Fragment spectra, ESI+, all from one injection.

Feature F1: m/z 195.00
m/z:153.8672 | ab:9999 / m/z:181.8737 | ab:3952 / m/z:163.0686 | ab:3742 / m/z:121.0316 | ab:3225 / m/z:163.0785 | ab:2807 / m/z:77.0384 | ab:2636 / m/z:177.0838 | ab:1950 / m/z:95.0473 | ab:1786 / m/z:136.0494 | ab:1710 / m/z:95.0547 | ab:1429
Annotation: Likely inorganic or metal-containing ion. A better scan would help confirm this. Estimated probability 0.78. Retention time: 1170 s.

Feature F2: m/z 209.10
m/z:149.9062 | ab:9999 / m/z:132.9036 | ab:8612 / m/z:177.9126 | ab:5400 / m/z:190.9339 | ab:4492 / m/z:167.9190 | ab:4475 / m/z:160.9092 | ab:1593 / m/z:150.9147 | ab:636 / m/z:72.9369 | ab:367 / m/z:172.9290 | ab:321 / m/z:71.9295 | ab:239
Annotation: Likely inorganic or metal-containing ion. Estimated probability 0.80. Retention time: 1170 s.

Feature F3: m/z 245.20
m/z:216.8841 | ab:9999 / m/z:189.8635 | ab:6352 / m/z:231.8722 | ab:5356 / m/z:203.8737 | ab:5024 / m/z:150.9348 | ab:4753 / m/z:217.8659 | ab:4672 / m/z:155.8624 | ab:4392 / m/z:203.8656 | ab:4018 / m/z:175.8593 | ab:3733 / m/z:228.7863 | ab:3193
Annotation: Likely inorganic or metal-containing ion. A better scan would help confirm this. Estimated probability 0.78. Retention time: 1170 s.

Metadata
Organism or sample type: Mus musculus
Mass spectrometer: ABI Sciex 5600 TripleTOF
Preparation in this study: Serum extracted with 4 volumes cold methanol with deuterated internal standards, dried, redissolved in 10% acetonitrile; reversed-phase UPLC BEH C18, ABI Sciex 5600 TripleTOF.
Sample metadata: treatment: none (chow diet); genotype: Ahr heterozygous (Ahr+/-); material: serum; chromatography: Reversed phase; ACQUITY UPLC BEH C18 (100 x 2.1mm,1.7um)
Data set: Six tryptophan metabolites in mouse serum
